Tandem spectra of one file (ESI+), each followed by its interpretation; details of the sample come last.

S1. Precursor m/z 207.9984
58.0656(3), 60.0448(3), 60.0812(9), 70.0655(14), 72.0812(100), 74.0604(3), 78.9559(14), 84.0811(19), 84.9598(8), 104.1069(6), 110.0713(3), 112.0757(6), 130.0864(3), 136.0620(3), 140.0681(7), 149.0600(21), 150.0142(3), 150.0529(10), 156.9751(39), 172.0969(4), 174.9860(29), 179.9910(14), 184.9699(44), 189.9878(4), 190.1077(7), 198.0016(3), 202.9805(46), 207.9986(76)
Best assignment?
Tentative composition C5H8KNNaO4+. This ion alone may not settle the call. Much of the strong signal is not assigned to this ion. RT = 16 s

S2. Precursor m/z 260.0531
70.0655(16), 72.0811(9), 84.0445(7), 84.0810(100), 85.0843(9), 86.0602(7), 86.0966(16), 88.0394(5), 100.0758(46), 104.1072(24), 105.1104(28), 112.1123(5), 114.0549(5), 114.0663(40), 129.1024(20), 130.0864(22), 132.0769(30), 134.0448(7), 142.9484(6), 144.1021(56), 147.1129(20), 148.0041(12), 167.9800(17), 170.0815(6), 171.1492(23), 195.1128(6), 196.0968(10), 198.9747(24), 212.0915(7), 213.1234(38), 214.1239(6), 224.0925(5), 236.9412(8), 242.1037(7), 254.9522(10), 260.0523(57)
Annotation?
Tentative composition C8H15KNO6+. This ion alone may not settle the call. Confidence 0.56. RT = 17 s

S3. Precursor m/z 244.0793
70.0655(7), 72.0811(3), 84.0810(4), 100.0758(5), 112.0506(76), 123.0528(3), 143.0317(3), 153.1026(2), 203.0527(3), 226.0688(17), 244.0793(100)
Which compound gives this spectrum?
Fragments: 226.0688 C8H13NNaO5+, 100.0758 C5H10NO+, 84.0810 C5H10N+, 70.0655 C4H8N+. Likely formula C8H15NO6 ([M+Na]+, ion C8H15NNaO6+). RT = 17 s

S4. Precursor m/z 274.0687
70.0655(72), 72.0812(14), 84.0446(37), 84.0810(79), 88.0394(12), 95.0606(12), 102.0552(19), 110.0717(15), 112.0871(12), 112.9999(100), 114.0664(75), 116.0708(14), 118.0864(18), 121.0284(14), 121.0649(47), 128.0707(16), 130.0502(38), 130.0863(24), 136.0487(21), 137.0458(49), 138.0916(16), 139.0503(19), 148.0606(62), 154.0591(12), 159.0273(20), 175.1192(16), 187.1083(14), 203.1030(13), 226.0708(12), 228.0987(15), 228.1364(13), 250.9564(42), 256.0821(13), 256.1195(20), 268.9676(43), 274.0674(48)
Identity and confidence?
Small ions: 137.0458 C5H5N4O+, 121.0649 C8H9O+, 114.0664 C4H8N3O+, 84.0810 C5H10N+, 70.0655 C4H8N+. Possible markers: 84.0810 (lysine or pipecolate immonium), 70.0655 (proline immonium). RT = 17 s

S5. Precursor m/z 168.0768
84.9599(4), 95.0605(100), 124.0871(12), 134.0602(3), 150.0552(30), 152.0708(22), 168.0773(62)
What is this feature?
Fragments: 124.0871 C6H10N3+, 95.0605 C5H7N2+. Likely Spinacine, O=C(O)C1Cc2[nH]cnc2CN1 (C7H9N3O2, [M+H]+). Likely class: Carboxylic acids and derivatives. Confidence 0.81. RT = 18 s.
Structure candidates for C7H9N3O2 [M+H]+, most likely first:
- 0.81 Spinacine, O=C(O)C1Cc2[nH]cnc2CN1
- 0.19 other

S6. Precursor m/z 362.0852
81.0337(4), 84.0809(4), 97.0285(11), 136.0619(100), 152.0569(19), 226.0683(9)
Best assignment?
Peaks explained: 152.0569 C5H6N5O+, 136.0619 C5H6N5+, 97.0285 C5H5O2+, 81.0337 C5H5O+. Likely formula C11H16N5O7P ([M+H]+, ion C11H17N5O7P+). Confidence 0.92. RT = 18 s.
Structure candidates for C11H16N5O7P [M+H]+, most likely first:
- 0.30 COP(=O)(O)OCC1OC(n2cnc3c(N)ncnc32)C(O)C1O
- 0.06 2'-O-methyladenosine 5'-monophosphate, COC1C(O)C(COP(=O)(O)O)OC1n1cnc2c(N)ncnc21
- 0.64 other

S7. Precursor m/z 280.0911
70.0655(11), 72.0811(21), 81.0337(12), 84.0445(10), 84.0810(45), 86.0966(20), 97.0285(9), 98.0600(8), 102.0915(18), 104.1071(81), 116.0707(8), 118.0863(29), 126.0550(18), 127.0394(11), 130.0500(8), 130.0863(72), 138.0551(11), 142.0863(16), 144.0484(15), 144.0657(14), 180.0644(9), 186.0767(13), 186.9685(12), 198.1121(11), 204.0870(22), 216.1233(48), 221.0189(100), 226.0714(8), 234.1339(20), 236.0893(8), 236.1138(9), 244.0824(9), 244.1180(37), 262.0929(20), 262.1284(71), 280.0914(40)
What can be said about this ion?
Main product ions: 221.0189 C5H11NaO6P+, 130.0863 C6H12NO2+, 104.1071 C5H14NO+, 84.0810 C5H10N+. Tentatively Glycero-3-phosphocholine, C[N+](C)(C)CCOP(=O)([O-])OCC(O)CO or a related isomer (C8H20NO6P, [M+Na]+). Confidence 0.64. RT = 19 s.
Structure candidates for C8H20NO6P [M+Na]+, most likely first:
- 0.16 Glycero-3-phosphocholine, C[N+](C)(C)CCOP(=O)([O-])OCC(O)CO
- 0.84 other

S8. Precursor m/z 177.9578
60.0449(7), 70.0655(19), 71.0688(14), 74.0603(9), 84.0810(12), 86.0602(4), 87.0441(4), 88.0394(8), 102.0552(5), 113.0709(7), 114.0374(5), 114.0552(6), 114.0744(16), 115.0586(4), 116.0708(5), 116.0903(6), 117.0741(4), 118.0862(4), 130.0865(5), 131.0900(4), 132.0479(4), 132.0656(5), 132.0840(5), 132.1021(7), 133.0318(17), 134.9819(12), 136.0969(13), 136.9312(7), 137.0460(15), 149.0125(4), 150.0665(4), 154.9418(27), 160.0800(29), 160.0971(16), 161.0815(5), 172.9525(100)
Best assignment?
Reads as inorganic or metal-containing ion. This scan alone may not settle the call. Confidence 0.78. RT = 19 s

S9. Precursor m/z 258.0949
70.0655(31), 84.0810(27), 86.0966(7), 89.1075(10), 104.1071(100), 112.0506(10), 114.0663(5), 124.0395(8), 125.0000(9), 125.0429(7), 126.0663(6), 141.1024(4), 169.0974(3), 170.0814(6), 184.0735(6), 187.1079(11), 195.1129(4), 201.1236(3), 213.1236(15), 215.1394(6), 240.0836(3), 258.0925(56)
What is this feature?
Candidate ion formulas, none certain: C15H16NOS+ (score 0.23, explains 36%); C9H17NNaO6+ (score 0.11, explains 52%). Small ions: 112.0506 C4H6N3O+, 104.1071 C5H14NO+, 86.0966 C5H12N+, 84.0810 C5H10N+, 70.0655 C4H8N+. Possible markers: 104.1071 (choline), 84.0810 (lysine or pipecolate immonium), 70.0655 (proline immonium). RT = 19 s

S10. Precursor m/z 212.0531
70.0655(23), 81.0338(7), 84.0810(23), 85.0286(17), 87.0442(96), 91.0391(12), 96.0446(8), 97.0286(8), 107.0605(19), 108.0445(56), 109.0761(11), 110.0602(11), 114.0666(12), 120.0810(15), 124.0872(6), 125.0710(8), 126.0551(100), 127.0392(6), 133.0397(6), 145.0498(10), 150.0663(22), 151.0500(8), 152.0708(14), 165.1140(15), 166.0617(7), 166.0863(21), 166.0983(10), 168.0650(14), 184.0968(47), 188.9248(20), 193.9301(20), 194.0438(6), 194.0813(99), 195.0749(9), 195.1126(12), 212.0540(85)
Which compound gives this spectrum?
Composition C7H11NNaO5+; not identified further. This ion alone may not settle the call. RT = 20 s

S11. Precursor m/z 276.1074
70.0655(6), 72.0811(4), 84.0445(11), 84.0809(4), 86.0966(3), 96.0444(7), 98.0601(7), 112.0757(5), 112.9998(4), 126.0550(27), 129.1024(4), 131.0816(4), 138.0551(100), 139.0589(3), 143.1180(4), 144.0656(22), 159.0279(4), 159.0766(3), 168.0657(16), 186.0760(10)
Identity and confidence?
Main product ions: 138.0551 C7H8NO2+, 126.0550 C6H8NO2+. Likely N-Acetylmuramic Acid, CC(=O)NC1C(O)OC(CO)C(O)C1OC(C)C(=O)O (C11H19NO8, [M+H-H2O]+). Likely class: Organooxygen compounds. Confidence 0.75. RT = 21 s.
Structure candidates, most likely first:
- 0.75 N-Acetylmuramic Acid, CC(=O)NC1C(O)OC(CO)C(O)C1OC(C)C(=O)O as [M+H-H2O]+
- 0.13 CC(O)=NC1C2OCC(O2)C(O)C1OC(C)C(=O)O as [M+H]+
- 0.12 other

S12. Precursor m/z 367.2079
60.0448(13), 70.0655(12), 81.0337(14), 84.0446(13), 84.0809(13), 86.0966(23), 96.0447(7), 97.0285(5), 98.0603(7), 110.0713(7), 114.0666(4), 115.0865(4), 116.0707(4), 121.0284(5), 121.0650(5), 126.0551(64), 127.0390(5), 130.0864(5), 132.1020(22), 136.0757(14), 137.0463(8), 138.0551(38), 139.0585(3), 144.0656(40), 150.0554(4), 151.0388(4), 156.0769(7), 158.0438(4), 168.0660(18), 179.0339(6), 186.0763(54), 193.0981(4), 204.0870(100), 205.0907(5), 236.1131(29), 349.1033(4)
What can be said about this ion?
Candidate ion formulas, none certain: C15H31N2O8+ (score 0.30, explains 91%). Small ions: 144.0656 C6H10NO3+, 138.0551 C7H8NO2+, 132.1020 C6H14NO2+, 126.0551 C6H8NO2+, 86.0966 C5H12N+. Possible markers: 86.0966 (leucine or isoleucine immonium). RT = 23 s

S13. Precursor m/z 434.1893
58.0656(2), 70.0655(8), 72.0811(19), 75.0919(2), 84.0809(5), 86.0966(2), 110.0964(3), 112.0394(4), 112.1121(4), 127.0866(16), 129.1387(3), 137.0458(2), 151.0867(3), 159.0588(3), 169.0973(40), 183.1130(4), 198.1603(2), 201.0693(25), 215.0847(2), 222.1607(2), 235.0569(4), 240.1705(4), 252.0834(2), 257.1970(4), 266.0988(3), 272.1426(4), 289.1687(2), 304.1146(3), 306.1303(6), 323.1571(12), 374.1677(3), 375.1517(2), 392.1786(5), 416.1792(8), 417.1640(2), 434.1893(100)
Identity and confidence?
Main product ions: 323.1571 C12H27N4O2S2+, 169.0973 C8H13N2O2+, 127.0866 C6H11N2O+, 72.0811 C4H10N+. Likely formula C17H31N5O4S2 ([M+H]+, ion C17H32N5O4S2+). Confidence 0.87. RT = 23 s

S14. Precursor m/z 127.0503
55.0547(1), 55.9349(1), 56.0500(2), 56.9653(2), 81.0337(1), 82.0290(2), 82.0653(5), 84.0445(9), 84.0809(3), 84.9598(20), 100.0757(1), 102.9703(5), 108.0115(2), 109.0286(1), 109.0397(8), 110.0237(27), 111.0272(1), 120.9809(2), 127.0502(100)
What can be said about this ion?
Peaks explained: 110.0237 C5H4NO2+, 109.0397 C5H5N2O+, 84.0445 C4H6NO+, 82.0290 C4H4NO+. Likely Thymine, Cc1cnc(O)nc1O (C5H6N2O2, [M+H]+). Likely class: Diazines. Confidence 0.86. RT = 23 s.
Structure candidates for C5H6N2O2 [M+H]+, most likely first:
- 0.86 Thymine, Cc1cnc(O)nc1O
- 0.14 other

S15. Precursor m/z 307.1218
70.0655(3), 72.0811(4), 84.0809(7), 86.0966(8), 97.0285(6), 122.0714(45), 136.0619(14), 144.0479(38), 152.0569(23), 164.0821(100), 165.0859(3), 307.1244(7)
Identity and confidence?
Assigned ions: 164.0821 C8H10N3O+, 122.0714 C6H8N3+. Likely formula C14H19N4O2S ([M]+, ion C14H19N4O2S+). Confidence 0.90. RT = 23 s.
Structure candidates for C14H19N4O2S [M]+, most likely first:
- 0.20 CC(=O)Nc1nc(C)ncc1C[n+]1csc(CCO)c1C (in silico)
- 0.07 CC(=O)OCCc1sc[n+](Cc2cnc(C)nc2N)c1C
- 0.73 other

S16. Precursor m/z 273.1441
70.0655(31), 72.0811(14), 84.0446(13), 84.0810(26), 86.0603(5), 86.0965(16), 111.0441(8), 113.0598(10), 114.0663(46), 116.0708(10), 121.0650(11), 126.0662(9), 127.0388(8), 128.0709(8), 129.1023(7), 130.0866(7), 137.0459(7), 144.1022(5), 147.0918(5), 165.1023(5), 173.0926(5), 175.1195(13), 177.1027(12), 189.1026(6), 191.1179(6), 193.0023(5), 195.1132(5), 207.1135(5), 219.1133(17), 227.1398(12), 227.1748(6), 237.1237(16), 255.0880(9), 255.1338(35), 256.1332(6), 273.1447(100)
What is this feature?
Tentative composition C12H21N2O5+. This ion alone may not settle the call. Confidence 0.84. RT = 24 s
